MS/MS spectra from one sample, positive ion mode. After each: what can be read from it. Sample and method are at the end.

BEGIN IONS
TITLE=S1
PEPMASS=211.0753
81.0334 67 C5H5O+
115.0564 38
128.0614 41 C10H8+•
151.0482 31
152.0633 40 C12H8+•
153.0695 94 C12H9+ loss of C2H2O2
154.0759 38
155.0841 48
165.0707 52 C13H9+ loss of CH2O2
183.0803 100 C13H11O+ loss of CO
END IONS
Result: Ion C14H11O2+, likely [M+H]+ of C14H10O2; structure open. A better scan would help confirm this. Estimated probability 0.77. Elutes at 17.1 min.

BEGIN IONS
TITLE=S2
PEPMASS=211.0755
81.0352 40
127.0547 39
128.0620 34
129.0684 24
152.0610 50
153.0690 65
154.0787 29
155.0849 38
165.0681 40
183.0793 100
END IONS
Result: Ion formula C14H11O2+; adduct and structure open. A better scan would help confirm this. Elutes at 17.2 min.

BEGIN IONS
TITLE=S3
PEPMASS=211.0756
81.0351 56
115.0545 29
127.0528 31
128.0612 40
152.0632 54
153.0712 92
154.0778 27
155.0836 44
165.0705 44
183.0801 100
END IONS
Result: Ion formula C14H11O2+; adduct and structure open. A better scan would help confirm this. Elutes at 17.2 min.

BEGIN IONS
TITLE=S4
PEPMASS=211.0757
81.0345 64 C5H5O+
115.0529 30
128.0596 53
152.0617 76 C12H8+•
153.0700 100 C12H9+ loss of C2H2O2
154.0726 32
155.0881 43
164.0629 33 C13H8+•
165.0690 53
183.0799 92 C13H11O+ loss of CO
END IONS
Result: Ion C14H11O2+, likely [M+H]+ of C14H10O2; structure open. A better scan would help confirm this. Estimated probability 0.77. Elutes at 17.2 min.

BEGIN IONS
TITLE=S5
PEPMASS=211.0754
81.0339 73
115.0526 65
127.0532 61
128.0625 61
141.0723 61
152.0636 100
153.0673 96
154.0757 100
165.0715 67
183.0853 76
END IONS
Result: Losses from the precursor: CH2O2 to 165.0715. Small ions: 81.0339 C5H5O+. Elutes at 17.2 min.

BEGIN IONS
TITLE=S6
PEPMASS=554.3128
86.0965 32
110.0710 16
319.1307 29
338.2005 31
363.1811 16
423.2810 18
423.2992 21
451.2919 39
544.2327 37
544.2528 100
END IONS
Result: Small ions: 110.0710 C5H8N3+, 86.0965 C5H12N+. Often a marker: 110.0710 (histidine immonium), 86.0965 (leucine or isoleucine immonium); isomers are possible. Elutes at 17.3 min.

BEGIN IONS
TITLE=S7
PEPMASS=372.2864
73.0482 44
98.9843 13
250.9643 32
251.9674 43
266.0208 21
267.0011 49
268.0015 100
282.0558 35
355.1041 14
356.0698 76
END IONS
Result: Ion formula probably C19H38N3O4+. Some main peaks are unassigned, so the spectrum may be mixed. Elutes at 17.3 min.

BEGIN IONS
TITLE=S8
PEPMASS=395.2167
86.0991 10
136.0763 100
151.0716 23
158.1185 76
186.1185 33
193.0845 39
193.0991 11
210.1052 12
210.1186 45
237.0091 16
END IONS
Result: Small ions: 158.1185 C8H16NO2+, 136.0763 C8H10NO+. Often a marker: 136.0763 (tyrosine immonium); isomers are possible. Elutes at 17.4 min.

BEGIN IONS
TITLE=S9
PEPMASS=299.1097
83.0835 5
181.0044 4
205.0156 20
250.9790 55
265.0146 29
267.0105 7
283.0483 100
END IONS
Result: Ion formula probably C12H20NaO7+. This ion alone may not settle the call. Some main peaks are unassigned, so the spectrum may be mixed. Elutes at 17.4 min.

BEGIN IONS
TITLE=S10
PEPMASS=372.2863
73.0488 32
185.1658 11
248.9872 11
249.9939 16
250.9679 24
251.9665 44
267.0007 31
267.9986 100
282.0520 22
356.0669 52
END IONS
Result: Ion formula probably C19H38N3O4+. Some main peaks are unassigned, so the spectrum may be mixed. Elutes at 17.5 min.

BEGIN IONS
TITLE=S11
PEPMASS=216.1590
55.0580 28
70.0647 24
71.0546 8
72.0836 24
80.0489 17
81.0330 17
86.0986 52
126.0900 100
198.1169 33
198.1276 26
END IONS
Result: Ion C11H22NO3+, likely [M+H]+ of C11H21NO3; structure open. Elutes at 17.5 min.

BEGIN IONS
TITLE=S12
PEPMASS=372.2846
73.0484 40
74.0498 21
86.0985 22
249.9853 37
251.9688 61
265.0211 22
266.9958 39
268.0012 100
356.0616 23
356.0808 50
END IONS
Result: Ion formula C19H38N3O4+; adduct and structure open. A better scan would help confirm this. Some main peaks are unassigned, so the spectrum may be mixed. Elutes at 17.6 min.

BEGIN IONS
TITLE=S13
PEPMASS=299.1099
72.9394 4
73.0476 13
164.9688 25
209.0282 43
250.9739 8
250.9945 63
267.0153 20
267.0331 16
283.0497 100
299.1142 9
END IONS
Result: Ion formula C12H20NaO7+; adduct and structure open. This ion alone may not settle the call. Some main peaks are unassigned, so the spectrum may be mixed. Elutes at 17.6 min.

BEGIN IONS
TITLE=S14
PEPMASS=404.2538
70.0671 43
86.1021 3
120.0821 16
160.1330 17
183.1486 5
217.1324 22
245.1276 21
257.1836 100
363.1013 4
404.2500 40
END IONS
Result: Ion C22H34N3O4+, likely [M+H]+ of C22H33N3O4; structure open. Elutes at 17.8 min.

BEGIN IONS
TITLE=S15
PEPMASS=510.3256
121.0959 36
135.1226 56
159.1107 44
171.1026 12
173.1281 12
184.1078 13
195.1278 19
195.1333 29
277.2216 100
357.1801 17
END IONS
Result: Ion formula probably C24H48NO10+. A better scan would help confirm this. Some main peaks are unassigned, so the spectrum may be mixed. Elutes at 17.8 min.

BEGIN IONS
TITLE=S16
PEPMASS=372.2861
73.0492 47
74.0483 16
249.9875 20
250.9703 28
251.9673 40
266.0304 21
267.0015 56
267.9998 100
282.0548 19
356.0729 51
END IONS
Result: Ion formula probably C19H38N3O4+. Some main peaks are unassigned, so the spectrum may be mixed. Elutes at 18.0 min.

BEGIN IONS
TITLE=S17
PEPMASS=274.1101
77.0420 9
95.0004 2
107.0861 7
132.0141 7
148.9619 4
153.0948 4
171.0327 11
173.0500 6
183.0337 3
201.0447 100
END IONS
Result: Small ions: 107.0861 C8H11+. Tentative formulas, best first: C12H20NO4S+ (56% of fragment height). Elutes at 18.1 min.

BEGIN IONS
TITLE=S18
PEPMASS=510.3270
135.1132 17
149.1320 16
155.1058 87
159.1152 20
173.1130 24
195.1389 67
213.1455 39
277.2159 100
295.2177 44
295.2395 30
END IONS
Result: Ion formula C24H48NO10+; adduct and structure open. Elutes at 18.3 min.

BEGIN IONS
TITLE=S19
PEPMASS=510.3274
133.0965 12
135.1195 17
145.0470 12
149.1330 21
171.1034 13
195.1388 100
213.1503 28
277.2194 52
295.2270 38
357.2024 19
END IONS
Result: Ion formula probably C24H48NO10+. A better scan would help confirm this. Elutes at 18.3 min.

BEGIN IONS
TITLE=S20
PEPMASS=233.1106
55.0574 4
65.0417 4
91.0575 3
92.0511 5
109.0124 11
124.0205 9
130.9266 6
151.0325 100 C7H7N2S+ loss of C6H10
215.1433 4
233.1113 18 C13H17N2S+ (precursor)
END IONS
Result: Ion formula probably C13H17N2S+. The call may need more than this one scan. Estimated probability 0.79. Elutes at 18.4 min.
Chance of each structure for C13H16N2S [M+H]+: N-Cyclohexyl-1,3-benzothiazol-2-amine, c1ccc2sc(NC3CCCCC3)nc2c1 0.56 | something else 0.44

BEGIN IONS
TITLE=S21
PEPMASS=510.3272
109.0985 16
125.0889 11
153.0878 11
155.1069 100 C9H15O2+
171.1045 19 C12H13N+•
173.1175 51 C9H17O3+
179.1457 12
277.2152 36 C18H29O2+
285.1714 8
295.2278 68
END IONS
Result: Ion formula probably C24H48NO10+. A better scan would help confirm this. Estimated probability 0.86. Elutes at 18.5 min.

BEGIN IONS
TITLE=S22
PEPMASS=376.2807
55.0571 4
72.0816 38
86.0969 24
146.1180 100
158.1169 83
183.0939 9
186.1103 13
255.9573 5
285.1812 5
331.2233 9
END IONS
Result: Small ions: 146.1180 C7H16NO2+, 86.0969 C5H12N+, 72.0816 C4H10N+. Often a marker: 86.0969 (leucine or isoleucine immonium); isomers are possible. Elutes at 18.6 min.

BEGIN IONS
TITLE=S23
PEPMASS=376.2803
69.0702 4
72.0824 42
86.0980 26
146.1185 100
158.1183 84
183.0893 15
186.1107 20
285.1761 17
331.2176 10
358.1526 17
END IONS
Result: Small ions: 158.1183 C8H16NO2+, 146.1185 C7H16NO2+. Elutes at 18.6 min.

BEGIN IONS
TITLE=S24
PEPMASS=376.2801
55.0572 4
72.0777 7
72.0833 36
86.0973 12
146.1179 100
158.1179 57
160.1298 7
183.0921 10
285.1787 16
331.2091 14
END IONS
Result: Small ions: 158.1179 C8H16NO2+, 146.1179 C7H16NO2+, 86.0973 C5H12N+. Elutes at 18.6 min.

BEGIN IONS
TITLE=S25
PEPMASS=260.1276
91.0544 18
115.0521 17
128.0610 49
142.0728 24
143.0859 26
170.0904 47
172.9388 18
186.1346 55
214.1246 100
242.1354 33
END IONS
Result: Ion formula probably C15H18NO3+. Some main peaks are unassigned, so the spectrum may be mixed. Elutes at 18.7 min.

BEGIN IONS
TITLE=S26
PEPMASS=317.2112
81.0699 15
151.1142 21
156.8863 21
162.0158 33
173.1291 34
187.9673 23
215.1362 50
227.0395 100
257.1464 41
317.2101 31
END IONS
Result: Ion formula probably C20H29O3+. A better scan would help confirm this. Some main peaks are unassigned, so the spectrum may be mixed. Elutes at 18.9 min.

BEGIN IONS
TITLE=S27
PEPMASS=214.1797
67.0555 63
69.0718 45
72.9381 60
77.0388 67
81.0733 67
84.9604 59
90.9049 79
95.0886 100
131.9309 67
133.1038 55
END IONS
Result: Ion formula probably C12H24NO2+. Some main peaks are unassigned, so the spectrum may be mixed. Elutes at 19.0 min.

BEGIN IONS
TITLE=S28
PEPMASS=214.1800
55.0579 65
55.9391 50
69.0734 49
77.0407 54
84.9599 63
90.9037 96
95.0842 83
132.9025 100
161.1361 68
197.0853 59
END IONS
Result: Ion formula probably C12H24NO2+. Some main peaks are unassigned, so the spectrum may be mixed. Elutes at 19.1 min.

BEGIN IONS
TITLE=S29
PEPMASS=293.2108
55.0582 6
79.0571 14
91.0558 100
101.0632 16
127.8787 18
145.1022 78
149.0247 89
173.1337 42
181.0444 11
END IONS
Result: Ion formula C18H29O3+; adduct and structure open. A better scan would help confirm this. Elutes at 19.1 min.

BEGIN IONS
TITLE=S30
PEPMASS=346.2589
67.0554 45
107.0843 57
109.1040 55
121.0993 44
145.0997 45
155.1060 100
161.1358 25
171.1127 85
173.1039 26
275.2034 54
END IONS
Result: Ion formula C18H36NO5+; adduct and structure open. Some main peaks are unassigned, so the spectrum may be mixed. Elutes at 19.1 min.

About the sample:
Source given for the study: vinegar
Mass spectrometer: Agilent 5977B,  TripleTOF5600
Sample: material: commercial vinegar
Data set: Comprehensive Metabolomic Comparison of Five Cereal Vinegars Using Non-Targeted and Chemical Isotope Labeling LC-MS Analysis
